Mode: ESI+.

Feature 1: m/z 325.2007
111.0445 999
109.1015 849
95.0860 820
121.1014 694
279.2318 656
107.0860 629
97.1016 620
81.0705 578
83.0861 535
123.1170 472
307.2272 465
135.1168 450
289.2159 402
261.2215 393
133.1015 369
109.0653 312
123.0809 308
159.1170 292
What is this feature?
Fragments: 111.0445 C6H7O2+, 109.1015 C8H13+. Ion C18H29O5+, likely [M+H]+ of C18H28O5; structure open. (p = 0.74). tR 600 s.

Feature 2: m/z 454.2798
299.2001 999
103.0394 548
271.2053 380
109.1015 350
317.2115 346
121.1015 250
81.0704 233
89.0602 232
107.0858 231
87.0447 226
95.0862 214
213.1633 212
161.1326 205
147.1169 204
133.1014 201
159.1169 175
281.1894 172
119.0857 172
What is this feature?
Fragments: 317.2115 C20H29O3+, 271.2053 C19H27O+, 121.1015 C9H13+, 109.1015 C8H13+, 103.0394 C4H7O3+, 81.0704 C6H9+. Ion C24H40NO7+, likely [M+NH4]+ of C24H36O7; structure open. Class: Prenol lipids. (p = 0.97). tR 614 s.

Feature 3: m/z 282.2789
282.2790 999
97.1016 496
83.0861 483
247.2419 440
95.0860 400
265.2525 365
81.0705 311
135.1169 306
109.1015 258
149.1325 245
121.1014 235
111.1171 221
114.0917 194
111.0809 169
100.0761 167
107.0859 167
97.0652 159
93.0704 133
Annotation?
Mass differences fit NH3 to 265.2525, H2O + NH3 to 247.2419. Tentatively the lipid FA 18:1 amide (C18H35NO, [M+H]+). (p = 0.64). tR 623 s.

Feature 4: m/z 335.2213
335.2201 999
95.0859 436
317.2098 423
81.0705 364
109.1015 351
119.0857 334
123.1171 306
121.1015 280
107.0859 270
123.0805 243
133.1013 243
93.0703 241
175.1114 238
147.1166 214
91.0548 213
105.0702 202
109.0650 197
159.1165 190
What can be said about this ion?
By mass alone: 123.1171 C9H15+, 119.0857 C9H11+, 109.1015 C8H13+, 95.0859 C7H11+, 81.0705 C6H9+. No confident formula. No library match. tR 624 s.

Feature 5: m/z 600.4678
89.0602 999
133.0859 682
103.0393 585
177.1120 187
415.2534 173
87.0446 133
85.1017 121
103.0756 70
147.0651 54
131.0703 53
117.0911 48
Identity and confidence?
[M+NH4]+ of C30H62O10; probably Polidocanol, CCCCCCCCCCCCOCCOCCOCCOCCOCCOCCOCCOCCOCCO or a near isomer. (p = 0.83). tR 632 s.
Chance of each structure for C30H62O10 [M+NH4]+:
- Polidocanol, CCCCCCCCCCCCOCCOCCOCCOCCOCCOCCOCCOCCOCCO 83%
- something else 17%

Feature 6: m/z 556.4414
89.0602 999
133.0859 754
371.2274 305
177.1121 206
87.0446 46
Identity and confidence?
Peaks explained: 371.2274 C16H35O9+, 133.0859 C6H13O3+, 89.0602 C4H9O2+. [M+NH4]+ of C28H58O9; probably Octaethylene glycol monododecyl ether, CCCCCCCCCCCCOCCOCCOCCOCCOCCOCCOCCOCCO or a near isomer. (p = 0.75). tR 634 s.
Chance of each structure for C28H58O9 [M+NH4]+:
- Octaethylene glycol monododecyl ether, CCCCCCCCCCCCOCCOCCOCCOCCOCCOCCOCCOCCO 75%
- something else 25%

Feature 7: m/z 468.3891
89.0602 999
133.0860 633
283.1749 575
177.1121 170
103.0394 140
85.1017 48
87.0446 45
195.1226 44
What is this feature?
Ion C24H54NO7+, likely [M+NH4]+ of C24H50O7; structure open. (p = 0.84). tR 635 s.
Chance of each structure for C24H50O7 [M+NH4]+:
- Hexaethylene glycol monododecyl ether, CCCCCCCCCCCCOCCOCCOCCOCCOCCOCCO 33%
- CCCCCCCCCCC(C)OCCOCCOCCOCCOCCOCCO (in silico) 5%
- something else 62%

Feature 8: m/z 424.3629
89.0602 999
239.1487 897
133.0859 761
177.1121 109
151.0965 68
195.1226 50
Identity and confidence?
Fragments: 239.1487 C10H23O6+, 195.1226 C8H19O5+, 151.0965 C6H15O4+. [M+NH4]+ of C22H46O6; probably Laureth-5, CCCCCCCCCCCCOCCOCCOCCOCCOCCO or a near isomer. (p = 0.78). tR 637 s.
Chance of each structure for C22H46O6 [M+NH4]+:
- Laureth-5, CCCCCCCCCCCCOCCOCCOCCOCCOCCO 49%
- CCCCCCCCCCC(C)OCCOCCOCCOCCOCCO 17%
- CCCCCCCCCC(CC)OCCOCCOCCOCCOCCO 9%
- CCCCCCCC(CCCC)OCCOCCOCCOCCOCCO 4%
- something else 21%

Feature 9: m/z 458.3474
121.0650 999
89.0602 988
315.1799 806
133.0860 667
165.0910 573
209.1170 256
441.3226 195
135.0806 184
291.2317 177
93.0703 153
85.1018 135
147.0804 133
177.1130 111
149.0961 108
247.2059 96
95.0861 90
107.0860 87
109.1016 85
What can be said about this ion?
Mass differences fit NH3 to 441.3226. Main product ions: 315.1799 C16H27O6+, 121.0650 C8H9O+. [M+NH4]+ of C25H44O6; a weak lead is CCCCCCCCCc1ccc(OCCOCCOCCOCCOCCO)cc1 or something close to it. (p = 0.51). tR 646 s.
Chance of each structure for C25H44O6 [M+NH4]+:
- CCCCCCC(C)(C)c1ccc(OCCOCCOCCOCCOCCO)cc1 28%
- CCCCCCCCCc1ccc(OCCOCCOCCOCCOCCO)cc1 14%
- something else 58%

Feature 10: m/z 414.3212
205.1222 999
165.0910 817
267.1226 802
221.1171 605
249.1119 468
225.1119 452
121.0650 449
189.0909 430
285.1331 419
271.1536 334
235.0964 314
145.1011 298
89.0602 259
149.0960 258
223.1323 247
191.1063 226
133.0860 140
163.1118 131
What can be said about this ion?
Fragment formulas: 205.1222 C13H17O2+, 165.0910 C10H13O2+. [M+NH4]+ of C23H40O5; a weak lead is nonoxynol 4, CCCCCCCCCc1ccc(OCCOCCOCCOCCO)cc1 or something close to it. (p = 0.50). tR 647 s.
Chance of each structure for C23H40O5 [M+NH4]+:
- nonoxynol 4, CCCCCCCCCc1ccc(OCCOCCOCCOCCO)cc1 15%
- something else 85%

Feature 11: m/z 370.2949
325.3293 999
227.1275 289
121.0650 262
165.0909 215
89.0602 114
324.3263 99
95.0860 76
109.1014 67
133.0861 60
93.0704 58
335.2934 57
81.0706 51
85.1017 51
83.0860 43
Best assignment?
Ion C21H40NO4+, likely [M+NH4]+ of C21H36O4; structure open. tR 647 s.

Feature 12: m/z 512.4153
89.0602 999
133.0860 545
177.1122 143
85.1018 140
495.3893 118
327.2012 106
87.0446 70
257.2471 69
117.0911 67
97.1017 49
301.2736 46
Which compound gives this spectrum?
Mass differences fit NH3 to 495.3893. [M+NH4]+ of C26H54O8; a weak lead is Dodecylheptaglycol, CCCCCCCCCCCCOCCOCCOCCOCCOCCOCCOCCO or something close to it. Class: Organooxygen compounds. (p = 0.54). tR 652 s.
Chance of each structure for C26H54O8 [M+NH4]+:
- Dodecylheptaglycol, CCCCCCCCCCCCOCCOCCOCCOCCOCCOCCOCCO 54%
- something else 46%

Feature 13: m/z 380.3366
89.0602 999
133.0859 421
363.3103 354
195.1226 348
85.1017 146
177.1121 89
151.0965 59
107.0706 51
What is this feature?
Mass differences fit NH3 to 363.3103. [M+NH4]+ of C20H42O5; probably 3,6,9,12-Tetraoxatetracosan-1-ol, CCCCCCCCCCCCOCCOCCOCCOCCO or a near isomer. (p = 0.83). tR 653 s.
Chance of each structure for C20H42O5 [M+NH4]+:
- 3,6,9,12-Tetraoxatetracosan-1-ol, CCCCCCCCCCCCOCCOCCOCCOCCO 83%
- 2-[2-[2-[2-(3-methylundecoxy)ethoxy]ethoxy]ethoxy]ethanol, CCCCCCCCC(C)CCOCCOCCOCCOCCO 6%
- something else 11%

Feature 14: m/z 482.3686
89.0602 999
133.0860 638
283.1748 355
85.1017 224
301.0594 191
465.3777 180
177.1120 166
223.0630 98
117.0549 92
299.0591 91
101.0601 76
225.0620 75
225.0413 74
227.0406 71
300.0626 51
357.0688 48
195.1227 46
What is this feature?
Ion C24H52NO8+, likely [M+NH4]+ of C24H48O8; structure open. (p = 0.82). tR 656 s.

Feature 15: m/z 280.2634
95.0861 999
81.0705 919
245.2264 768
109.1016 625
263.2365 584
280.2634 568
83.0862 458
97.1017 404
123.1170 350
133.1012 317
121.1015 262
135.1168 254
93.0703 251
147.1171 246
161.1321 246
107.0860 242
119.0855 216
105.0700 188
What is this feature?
Mass differences fit NH3 to 263.2365, H2O + NH3 to 245.2264. Probably FA 18:2 amide, C18H33NO, as [M+H]+. (p = 0.79). tR 662 s.

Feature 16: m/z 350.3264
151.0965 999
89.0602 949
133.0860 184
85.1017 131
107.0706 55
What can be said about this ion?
[M+NH4]+ of C19H40O4; a weak lead is 2-[2-(2-tridecoxyethoxy)ethoxy]ethanol, CCCCCCCCCCCCCOCCOCCOCCO or something close to it. (p = 0.56). tR 663 s.
Chance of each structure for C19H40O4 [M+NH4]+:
- 2-[2-(2-tridecoxyethoxy)ethoxy]ethanol, CCCCCCCCCCCCCOCCOCCOCCO 56%
- something else 44%

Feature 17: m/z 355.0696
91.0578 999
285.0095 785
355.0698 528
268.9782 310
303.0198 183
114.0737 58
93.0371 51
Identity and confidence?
Reads as siloxane background ion. (p = 0.95). tR 669 s.

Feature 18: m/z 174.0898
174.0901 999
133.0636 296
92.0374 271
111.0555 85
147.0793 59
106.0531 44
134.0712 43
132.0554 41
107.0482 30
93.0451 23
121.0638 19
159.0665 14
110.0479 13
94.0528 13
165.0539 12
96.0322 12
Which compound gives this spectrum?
Mass differences fit HCN to 147.0793. By mass alone: 134.0712 C7H8N3+, 132.0554 C7H6N3+. No confident formula. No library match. tR 672 s.

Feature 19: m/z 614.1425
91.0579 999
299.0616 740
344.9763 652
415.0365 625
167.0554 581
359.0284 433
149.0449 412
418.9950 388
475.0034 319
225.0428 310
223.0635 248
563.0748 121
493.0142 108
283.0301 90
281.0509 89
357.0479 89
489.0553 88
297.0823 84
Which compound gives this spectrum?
Reads as siloxane background ion. (p = 0.95). tR 675 s.

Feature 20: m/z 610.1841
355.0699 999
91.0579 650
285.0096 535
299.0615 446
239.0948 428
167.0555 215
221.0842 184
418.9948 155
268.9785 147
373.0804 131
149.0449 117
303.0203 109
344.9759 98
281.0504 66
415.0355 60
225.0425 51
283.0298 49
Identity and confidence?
Reads as siloxane background ion. (p = 0.95). tR 675 s.

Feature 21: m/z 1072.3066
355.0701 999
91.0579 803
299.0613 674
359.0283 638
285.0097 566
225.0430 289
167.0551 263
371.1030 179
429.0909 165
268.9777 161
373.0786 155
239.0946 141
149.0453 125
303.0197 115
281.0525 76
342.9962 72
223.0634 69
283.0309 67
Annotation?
Reads as siloxane background ion. (p = 0.95). tR 677 s.

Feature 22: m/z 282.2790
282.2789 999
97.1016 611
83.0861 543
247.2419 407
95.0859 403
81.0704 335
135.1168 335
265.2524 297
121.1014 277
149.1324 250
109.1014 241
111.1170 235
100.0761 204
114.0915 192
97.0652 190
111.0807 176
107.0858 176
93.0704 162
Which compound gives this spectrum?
Mass differences fit NH3 to 265.2524, H2O + NH3 to 247.2419. Tentatively the lipid FA 18:1 amide (C18H35NO, [M+H]+). (p = 0.64). tR 678 s.

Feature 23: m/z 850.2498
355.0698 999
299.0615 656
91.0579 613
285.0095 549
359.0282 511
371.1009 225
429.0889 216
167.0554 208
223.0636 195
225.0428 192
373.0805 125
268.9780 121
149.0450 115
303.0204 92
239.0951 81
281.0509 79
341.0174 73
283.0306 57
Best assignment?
Reads as siloxane background ion. (p = 0.95). tR 681 s.

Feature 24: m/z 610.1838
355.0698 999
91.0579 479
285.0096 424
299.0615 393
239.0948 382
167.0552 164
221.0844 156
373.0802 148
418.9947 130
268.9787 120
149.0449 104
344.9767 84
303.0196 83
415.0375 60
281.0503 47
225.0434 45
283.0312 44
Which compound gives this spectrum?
Reads as siloxane background ion. (p = 0.95). tR 687 s.

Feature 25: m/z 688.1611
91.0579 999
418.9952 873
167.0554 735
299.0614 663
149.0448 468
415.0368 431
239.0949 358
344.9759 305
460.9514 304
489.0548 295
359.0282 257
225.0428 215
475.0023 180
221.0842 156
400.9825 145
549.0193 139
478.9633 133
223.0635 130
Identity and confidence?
Reads as siloxane background ion. (p = 0.95). tR 699 s.

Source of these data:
Source given for the study: environmental samples
Mass spectrometer: Q Exactive
Material: seawater dissolved organic matter
Extract: solid phase extraction (PPL), methanol elution
Method: C18 reverse phase, Q Exactive
Depth (m): 11
Setting: nearshore
Data set: DOM samples from Aruba 2019
Repository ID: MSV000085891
